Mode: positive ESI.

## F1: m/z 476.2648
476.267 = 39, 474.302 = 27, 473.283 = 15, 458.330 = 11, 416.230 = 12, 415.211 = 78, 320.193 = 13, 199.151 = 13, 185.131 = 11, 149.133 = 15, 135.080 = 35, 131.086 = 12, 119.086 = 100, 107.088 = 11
Low-mass fragments fit 107.088 C8H11+. Observed at 394 s.

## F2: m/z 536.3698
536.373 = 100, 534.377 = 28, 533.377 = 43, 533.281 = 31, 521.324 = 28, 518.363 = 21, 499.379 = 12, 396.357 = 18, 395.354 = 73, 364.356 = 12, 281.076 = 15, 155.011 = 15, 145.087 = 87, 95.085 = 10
Neutral losses: H2O to 518.363, C2H8NO4P to 395.354. A weak lead: LPE 22:1, C27H54NO7P, [M+H]+. This scan alone may not settle the call. Estimated probability 0.66. Observed at 564 s.

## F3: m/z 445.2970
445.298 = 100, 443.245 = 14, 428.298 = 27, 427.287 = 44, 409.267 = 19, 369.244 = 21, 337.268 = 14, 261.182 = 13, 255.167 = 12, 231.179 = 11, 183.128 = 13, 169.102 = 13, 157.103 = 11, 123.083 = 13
Neutral losses: H2O to 427.287. Tentative composition C27H41O5+. Estimated probability 0.59. Observed at 357 s.

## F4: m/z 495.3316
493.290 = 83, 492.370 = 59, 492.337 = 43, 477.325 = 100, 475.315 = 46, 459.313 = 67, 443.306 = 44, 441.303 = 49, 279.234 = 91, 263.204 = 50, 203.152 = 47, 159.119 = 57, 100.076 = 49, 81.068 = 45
Neutral losses: H2O to 477.325, 2 H2O to 459.313, 3 H2O to 441.303. Tentative composition C28H47O7+. This scan alone may not settle the call. Observed at 374 s.

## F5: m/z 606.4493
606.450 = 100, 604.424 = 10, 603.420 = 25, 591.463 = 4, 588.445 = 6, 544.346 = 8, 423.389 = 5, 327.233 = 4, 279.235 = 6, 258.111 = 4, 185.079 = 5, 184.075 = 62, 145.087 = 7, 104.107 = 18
Probably LPC 24:1, C32H64NO7P, as [M+H]+. Estimated probability 0.75. Observed at 632 s.

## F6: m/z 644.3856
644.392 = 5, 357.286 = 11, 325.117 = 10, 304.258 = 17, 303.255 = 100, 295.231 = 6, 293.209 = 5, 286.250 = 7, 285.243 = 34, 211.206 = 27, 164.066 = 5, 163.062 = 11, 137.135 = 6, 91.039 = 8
Low-mass fragments fit 137.135 C10H17+, 91.039 C3H7O3+. Observed at 414 s.

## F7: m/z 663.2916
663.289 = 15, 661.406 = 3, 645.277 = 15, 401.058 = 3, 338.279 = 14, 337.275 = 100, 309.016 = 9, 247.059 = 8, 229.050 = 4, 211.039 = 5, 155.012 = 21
Neutral losses: H2O to 645.277. Candidate ion formulas, none certain: C34H44N2NaO10+, score 0.30. Observed at 417 s.

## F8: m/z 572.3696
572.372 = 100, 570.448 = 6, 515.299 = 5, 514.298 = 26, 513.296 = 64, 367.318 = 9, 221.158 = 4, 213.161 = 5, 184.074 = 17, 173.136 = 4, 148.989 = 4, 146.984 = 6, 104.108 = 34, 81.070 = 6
Neutral losses: C3H9N to 513.296. Likely formula C28H56NO7P ([M+Na]+, ion C28H56NNaO7P+). Class: Glycerophospholipids. Estimated probability 0.88. Observed at 517 s.

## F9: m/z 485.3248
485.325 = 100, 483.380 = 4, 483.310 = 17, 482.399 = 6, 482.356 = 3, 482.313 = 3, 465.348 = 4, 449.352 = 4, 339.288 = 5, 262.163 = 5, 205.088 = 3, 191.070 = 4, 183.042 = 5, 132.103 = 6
Tentative composition C28H46NaO5+. This ion alone may not settle the call. Observed at 559 s.

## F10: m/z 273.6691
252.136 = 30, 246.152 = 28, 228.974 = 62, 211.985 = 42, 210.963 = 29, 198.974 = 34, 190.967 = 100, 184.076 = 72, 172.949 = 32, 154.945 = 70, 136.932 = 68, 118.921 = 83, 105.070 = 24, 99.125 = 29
Likely inorganic or metal-containing ion. This scan alone may not settle the call. Estimated probability 0.76. Observed at 483 s.

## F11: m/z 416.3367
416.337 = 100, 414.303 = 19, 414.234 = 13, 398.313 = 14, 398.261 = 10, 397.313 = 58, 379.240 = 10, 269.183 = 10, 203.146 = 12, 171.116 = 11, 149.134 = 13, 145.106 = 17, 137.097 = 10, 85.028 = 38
Low-mass fragments fit 149.134 C11H17+. Observed at 349 s.

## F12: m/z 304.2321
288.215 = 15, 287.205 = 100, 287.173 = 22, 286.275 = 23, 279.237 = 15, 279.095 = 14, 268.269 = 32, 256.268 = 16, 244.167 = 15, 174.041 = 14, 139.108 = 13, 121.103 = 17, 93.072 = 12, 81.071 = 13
Neutral losses: NH3 to 287.205. Low-mass fragments fit 93.072 C7H9+, 81.071 C6H9+. Observed at 379 s.

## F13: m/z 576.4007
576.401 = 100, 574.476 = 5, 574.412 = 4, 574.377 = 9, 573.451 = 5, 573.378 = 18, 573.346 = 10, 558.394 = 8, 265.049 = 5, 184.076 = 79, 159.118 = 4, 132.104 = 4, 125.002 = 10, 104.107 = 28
Neutral losses: H2O to 558.394. A weak lead: LPC 22:2, C30H58NO7P, [M+H]+. This scan alone may not settle the call. Estimated probability 0.68. Observed at 537 s.

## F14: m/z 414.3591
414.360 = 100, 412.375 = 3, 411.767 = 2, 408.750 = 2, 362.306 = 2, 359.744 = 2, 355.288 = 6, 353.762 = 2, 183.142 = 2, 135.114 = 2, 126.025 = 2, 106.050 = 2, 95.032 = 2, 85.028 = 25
Neutral losses: C3H9N to 355.288. Tentative composition C24H48NO4+. Class: Fatty Acyls. Estimated probability 0.82. Observed at 503 s.

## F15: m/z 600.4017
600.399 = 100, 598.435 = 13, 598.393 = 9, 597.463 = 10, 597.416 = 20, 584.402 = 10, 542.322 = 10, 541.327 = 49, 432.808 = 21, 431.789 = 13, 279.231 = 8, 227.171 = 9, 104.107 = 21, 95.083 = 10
Neutral losses: C3H9N to 541.327. Ion formula C30H60NNaO7P+; adduct and structure open. This scan alone may not settle the call. Observed at 573 s.

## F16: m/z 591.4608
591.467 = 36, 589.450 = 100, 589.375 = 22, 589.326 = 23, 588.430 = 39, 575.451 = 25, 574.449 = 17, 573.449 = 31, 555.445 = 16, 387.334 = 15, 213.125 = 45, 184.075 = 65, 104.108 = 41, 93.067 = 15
Neutral losses: H2O to 573.449. Low-mass fragments fit 104.108 C5H14NO+. Commonly read as 104.108 (choline), though other structures fit. Candidate ion formulas, none certain: C31H63N2O8+, score 0.33. Observed at 601 s.

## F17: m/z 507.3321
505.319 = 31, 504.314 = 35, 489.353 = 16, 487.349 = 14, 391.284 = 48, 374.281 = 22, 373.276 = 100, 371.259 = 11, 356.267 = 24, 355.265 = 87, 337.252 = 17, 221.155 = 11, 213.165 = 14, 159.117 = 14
Tentative composition C29H47O7+. This ion alone may not settle the call. Estimated probability 0.63. Observed at 354 s.

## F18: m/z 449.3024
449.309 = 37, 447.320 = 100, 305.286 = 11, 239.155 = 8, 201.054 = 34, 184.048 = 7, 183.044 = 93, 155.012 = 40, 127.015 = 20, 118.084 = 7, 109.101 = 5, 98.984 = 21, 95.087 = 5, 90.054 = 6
Tentative composition C23H46O6P+. Estimated probability 0.58. Observed at 580 s.
Chance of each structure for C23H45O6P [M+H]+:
- CCCCCC=CCC=CCCCCCCCCOCC(O)COP(=O)(O)OCC (in silico), p=0.10
- CCCCCCCCC=CCCCCCCCC1OCC(COP(=O)(OC)OC)O1, p=0.05
- none of these, p=0.85

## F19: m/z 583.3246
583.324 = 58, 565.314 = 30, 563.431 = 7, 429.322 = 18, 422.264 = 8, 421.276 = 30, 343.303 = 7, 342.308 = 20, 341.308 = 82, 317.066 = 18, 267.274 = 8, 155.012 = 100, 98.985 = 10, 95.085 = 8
Neutral losses: H2O to 565.314. Probably LPI 18:0, C27H53O12P, as [M+H-H2O]+. Estimated probability 0.74. Observed at 491 s.

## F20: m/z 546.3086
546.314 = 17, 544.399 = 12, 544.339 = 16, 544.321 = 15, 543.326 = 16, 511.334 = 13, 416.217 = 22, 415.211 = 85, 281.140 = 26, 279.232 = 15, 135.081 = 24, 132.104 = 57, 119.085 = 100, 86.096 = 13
Low-mass fragments fit 86.096 C5H12N+. Candidate ion formulas, none certain: C30H44NO8+, score 0.19. Observed at 392 s.

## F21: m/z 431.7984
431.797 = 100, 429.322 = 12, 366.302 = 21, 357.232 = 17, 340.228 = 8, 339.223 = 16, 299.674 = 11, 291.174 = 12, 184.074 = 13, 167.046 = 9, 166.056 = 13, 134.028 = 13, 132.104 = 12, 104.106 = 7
Low-mass fragments fit 132.104 C6H14NO2+, 104.106 C5H14NO+. Commonly read as 104.106 (choline), though other structures fit. Observed at 513 s.

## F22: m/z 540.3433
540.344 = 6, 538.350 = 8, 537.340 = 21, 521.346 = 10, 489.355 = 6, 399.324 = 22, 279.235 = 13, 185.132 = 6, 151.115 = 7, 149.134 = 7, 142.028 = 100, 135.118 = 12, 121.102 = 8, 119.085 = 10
Neutral losses: C2H8NO4P to 399.324. Low-mass fragments fit 121.102 C9H13+. Observed at 375 s.

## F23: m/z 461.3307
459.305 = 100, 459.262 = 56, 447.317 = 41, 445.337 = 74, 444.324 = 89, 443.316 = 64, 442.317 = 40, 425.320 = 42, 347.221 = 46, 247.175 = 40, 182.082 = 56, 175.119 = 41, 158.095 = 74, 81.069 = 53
Unknown. Observed at 430 s.

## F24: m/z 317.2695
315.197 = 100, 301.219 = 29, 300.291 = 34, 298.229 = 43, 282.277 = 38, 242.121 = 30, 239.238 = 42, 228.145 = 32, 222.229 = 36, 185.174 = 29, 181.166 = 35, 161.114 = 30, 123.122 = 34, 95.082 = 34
Ion formula C18H37O4+; adduct and structure open. This scan alone may not settle the call. Some main peaks are unassigned, so the spectrum may be mixed. Observed at 429 s.

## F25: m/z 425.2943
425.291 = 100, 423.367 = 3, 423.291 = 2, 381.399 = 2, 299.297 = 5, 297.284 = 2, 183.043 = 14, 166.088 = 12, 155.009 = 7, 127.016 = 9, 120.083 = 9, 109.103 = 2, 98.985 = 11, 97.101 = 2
Low-mass fragments fit 109.103 C8H13+, 97.101 C7H13+. Observed at 595 s.

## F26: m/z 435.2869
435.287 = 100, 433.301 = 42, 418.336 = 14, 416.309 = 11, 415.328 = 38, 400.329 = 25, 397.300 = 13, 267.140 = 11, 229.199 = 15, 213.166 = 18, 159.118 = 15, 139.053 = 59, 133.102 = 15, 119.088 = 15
Tentative composition C27H40NaO3+. This ion alone may not settle the call. Observed at 353 s.

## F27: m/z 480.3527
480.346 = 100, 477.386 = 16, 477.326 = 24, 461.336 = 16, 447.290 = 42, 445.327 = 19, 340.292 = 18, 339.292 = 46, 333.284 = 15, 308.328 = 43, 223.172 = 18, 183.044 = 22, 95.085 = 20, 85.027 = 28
Tentative composition C24H51NO6P+. This scan alone may not settle the call. Observed at 556 s.

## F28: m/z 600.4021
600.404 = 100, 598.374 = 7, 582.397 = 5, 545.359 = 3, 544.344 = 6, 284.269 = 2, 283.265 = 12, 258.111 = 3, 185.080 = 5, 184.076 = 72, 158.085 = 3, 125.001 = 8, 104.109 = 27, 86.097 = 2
A weak lead: LPC 24:4, C32H58NO7P, [M+H]+. Estimated probability 0.66. Observed at 520 s.

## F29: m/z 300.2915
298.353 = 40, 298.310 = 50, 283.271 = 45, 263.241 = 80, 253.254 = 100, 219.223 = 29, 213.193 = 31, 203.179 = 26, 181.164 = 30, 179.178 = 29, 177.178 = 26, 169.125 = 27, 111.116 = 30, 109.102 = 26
Ion formula C18H38NO2+; adduct and structure open. Observed at 636 s.

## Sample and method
Source: Mus musculus
Mass spectrometer: maXis
Preparation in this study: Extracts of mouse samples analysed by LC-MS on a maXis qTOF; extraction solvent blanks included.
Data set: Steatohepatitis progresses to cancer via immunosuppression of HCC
Keywords: HCC, NAFLD, NASH
